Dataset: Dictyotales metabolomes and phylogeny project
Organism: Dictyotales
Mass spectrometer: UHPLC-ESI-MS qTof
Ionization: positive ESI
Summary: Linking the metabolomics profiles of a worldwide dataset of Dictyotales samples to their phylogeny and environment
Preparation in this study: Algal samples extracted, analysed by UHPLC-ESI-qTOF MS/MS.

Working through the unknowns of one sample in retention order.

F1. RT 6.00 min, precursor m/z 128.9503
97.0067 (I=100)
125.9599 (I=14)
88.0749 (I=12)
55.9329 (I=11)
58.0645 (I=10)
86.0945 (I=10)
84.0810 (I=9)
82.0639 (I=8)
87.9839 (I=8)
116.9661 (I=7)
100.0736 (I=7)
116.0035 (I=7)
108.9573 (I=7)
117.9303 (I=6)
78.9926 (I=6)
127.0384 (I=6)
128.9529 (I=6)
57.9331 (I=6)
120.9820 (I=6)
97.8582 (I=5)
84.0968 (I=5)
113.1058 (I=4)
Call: Unknown.

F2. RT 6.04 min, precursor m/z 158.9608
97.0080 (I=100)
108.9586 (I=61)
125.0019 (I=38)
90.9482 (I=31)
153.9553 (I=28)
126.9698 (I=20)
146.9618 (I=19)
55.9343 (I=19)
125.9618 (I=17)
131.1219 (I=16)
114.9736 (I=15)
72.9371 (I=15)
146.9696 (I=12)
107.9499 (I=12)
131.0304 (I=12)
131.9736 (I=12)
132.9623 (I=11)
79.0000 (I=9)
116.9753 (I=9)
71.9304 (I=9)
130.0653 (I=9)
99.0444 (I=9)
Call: Likely inorganic or metal-containing ion.

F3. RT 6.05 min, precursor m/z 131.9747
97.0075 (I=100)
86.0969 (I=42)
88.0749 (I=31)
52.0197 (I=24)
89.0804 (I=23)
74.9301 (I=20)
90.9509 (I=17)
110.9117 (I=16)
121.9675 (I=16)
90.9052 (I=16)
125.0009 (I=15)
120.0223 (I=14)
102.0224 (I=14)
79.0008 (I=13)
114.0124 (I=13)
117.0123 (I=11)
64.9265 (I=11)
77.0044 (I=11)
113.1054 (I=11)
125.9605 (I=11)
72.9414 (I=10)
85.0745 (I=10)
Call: Unknown.

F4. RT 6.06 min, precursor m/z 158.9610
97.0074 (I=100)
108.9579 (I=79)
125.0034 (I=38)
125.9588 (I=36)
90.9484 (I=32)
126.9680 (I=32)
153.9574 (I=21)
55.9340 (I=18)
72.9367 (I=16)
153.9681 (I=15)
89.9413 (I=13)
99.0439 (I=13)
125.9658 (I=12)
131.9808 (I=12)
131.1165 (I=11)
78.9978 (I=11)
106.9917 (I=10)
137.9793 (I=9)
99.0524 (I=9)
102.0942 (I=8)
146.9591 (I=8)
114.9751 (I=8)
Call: Likely inorganic or metal-containing ion.

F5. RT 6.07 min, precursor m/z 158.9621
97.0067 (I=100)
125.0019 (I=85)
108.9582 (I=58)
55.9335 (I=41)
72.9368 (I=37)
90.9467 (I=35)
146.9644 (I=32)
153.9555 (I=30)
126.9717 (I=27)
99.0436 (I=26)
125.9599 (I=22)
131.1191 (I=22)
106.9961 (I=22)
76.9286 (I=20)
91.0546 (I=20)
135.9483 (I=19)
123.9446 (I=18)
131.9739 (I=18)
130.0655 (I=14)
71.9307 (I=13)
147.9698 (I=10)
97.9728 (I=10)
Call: Likely inorganic or metal-containing ion.

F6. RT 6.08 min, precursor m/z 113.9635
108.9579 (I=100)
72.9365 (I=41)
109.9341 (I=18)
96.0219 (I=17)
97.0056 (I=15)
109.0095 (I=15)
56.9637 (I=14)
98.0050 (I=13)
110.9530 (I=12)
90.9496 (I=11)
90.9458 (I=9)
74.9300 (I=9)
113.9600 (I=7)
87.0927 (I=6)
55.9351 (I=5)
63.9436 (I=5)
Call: Likely inorganic or metal-containing ion.

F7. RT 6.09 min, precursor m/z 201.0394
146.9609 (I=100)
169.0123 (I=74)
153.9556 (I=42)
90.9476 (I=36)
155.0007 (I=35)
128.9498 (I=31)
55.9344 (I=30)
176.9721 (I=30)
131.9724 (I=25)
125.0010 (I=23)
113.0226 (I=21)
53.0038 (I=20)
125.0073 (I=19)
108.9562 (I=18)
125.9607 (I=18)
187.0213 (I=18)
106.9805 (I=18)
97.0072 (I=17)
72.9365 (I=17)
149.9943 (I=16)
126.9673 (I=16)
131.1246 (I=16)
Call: Tentative composition C8H9O6+. This spectrum alone may not be enough to confirm it. Some main peaks are unassigned, so the spectrum may be mixed.

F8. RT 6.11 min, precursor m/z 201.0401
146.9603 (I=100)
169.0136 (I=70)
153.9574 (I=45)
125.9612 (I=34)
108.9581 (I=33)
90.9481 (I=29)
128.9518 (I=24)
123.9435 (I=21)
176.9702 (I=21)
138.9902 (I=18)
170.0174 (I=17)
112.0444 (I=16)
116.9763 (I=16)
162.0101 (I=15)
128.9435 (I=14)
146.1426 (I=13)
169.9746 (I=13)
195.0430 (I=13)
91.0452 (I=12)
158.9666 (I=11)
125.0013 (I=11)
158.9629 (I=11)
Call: Tentative composition C8H9O6+. This spectrum alone may not be enough to confirm it. Some main peaks are unassigned, so the spectrum may be mixed.

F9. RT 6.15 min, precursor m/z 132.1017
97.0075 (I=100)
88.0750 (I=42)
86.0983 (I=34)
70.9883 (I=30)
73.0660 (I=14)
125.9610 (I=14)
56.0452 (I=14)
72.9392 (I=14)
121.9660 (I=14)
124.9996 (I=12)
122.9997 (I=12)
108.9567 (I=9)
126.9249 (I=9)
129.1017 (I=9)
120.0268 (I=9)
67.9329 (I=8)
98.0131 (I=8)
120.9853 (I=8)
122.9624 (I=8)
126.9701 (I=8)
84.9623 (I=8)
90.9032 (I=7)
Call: Likely formula C6H13NO2 ([M+H]+, ion C6H14NO2+). Some main peaks are unassigned, so the spectrum may be mixed.

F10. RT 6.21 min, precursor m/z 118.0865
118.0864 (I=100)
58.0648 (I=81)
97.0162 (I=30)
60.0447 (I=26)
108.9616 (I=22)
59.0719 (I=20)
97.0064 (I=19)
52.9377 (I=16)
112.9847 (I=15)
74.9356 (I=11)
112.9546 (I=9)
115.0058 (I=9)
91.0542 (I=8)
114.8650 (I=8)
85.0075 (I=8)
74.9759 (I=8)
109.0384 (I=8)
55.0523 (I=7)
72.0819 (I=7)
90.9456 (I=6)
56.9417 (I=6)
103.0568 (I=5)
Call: Tentative composition C5H12NO2+.

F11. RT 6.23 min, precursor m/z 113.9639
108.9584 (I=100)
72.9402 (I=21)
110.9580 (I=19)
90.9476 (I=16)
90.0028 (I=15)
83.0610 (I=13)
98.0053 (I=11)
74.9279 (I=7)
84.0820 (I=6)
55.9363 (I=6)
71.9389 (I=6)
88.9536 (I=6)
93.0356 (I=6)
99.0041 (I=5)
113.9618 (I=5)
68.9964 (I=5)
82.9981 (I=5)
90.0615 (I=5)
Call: Likely inorganic or metal-containing ion.

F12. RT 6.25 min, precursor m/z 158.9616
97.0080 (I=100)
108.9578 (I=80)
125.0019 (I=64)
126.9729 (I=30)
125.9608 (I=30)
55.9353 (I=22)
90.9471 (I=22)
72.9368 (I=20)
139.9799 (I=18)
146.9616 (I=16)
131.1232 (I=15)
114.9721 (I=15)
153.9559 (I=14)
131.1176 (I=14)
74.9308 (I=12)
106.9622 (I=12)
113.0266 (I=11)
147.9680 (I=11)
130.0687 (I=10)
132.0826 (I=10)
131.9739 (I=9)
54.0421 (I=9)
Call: Likely inorganic or metal-containing ion.

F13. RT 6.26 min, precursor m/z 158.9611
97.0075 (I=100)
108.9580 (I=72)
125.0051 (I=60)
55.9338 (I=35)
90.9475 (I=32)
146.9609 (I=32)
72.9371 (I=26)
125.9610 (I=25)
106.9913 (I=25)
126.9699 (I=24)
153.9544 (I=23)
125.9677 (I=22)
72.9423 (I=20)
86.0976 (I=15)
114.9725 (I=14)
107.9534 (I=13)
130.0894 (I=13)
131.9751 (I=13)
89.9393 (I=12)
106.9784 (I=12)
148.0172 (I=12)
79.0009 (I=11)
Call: Likely inorganic or metal-containing ion.

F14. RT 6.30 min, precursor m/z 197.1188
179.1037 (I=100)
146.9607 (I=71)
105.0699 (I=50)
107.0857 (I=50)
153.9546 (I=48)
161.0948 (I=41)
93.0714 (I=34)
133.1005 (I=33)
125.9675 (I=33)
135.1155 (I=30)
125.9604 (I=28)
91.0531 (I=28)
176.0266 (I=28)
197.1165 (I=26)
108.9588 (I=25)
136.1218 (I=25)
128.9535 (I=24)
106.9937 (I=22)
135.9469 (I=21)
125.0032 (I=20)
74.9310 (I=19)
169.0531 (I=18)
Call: Small ions: 107.0857 C8H11+, 105.0699 C8H9+.

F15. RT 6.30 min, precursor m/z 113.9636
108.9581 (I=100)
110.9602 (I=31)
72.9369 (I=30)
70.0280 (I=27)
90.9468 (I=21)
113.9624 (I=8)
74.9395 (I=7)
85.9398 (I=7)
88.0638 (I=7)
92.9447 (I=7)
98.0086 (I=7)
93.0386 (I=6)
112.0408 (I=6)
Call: Likely inorganic or metal-containing ion.

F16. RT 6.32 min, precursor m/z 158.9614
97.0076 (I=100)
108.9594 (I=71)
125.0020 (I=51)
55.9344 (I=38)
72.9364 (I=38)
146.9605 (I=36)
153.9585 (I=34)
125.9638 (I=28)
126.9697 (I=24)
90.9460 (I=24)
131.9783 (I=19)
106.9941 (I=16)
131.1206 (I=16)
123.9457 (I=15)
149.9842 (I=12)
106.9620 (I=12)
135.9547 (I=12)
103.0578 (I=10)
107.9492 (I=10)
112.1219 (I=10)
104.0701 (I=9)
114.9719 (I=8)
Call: Likely inorganic or metal-containing ion.

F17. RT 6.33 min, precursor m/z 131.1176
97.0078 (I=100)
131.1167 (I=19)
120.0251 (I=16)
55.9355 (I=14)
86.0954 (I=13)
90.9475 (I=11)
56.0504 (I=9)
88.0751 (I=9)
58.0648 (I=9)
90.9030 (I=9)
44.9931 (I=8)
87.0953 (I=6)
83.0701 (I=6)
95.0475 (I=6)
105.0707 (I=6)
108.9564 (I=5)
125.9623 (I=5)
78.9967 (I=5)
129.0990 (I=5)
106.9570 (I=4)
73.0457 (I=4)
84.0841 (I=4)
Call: Tentative composition C6H15N2O+. Some main peaks are unassigned, so the spectrum may be mixed.

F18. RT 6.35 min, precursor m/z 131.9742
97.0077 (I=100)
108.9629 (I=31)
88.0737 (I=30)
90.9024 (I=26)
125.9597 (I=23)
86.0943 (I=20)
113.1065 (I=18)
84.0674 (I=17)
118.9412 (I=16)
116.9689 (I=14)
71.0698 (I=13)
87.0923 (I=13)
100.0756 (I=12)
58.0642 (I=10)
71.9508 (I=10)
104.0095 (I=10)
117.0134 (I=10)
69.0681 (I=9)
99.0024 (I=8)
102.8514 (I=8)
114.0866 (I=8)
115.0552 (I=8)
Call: No confident match or formula.

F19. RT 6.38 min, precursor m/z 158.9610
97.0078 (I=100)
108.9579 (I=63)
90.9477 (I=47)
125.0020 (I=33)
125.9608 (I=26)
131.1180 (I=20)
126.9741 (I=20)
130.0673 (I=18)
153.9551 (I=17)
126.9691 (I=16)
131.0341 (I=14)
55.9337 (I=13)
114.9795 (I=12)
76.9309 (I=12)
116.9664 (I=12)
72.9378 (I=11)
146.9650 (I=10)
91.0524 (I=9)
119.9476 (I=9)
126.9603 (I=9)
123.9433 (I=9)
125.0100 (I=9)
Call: Likely inorganic or metal-containing ion.

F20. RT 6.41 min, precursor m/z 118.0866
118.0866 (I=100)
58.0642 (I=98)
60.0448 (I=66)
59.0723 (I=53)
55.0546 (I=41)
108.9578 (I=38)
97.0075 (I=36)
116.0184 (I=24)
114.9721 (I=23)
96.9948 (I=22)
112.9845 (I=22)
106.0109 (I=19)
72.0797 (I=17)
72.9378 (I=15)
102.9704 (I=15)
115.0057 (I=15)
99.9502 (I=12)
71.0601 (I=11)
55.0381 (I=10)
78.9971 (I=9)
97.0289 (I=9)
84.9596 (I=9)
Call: Tentative composition C5H12NO2+.

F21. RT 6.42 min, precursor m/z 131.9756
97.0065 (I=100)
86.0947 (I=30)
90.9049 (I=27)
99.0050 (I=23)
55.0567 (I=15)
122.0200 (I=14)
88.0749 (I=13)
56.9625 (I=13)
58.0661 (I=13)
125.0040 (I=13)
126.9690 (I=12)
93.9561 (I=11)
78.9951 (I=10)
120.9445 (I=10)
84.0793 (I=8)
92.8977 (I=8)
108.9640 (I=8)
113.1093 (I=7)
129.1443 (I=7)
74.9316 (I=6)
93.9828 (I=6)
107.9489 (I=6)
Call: Tentative composition C3ClFN3+. Some main peaks are unassigned, so the spectrum may be mixed.

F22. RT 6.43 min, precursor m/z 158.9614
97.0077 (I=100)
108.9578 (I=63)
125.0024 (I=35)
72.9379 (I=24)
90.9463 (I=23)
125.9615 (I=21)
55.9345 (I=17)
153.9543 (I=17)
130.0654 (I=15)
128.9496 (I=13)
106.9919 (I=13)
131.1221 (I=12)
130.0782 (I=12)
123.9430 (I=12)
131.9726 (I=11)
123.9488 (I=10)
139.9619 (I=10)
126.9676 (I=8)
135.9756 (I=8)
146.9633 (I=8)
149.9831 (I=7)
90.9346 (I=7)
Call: Likely inorganic or metal-containing ion.
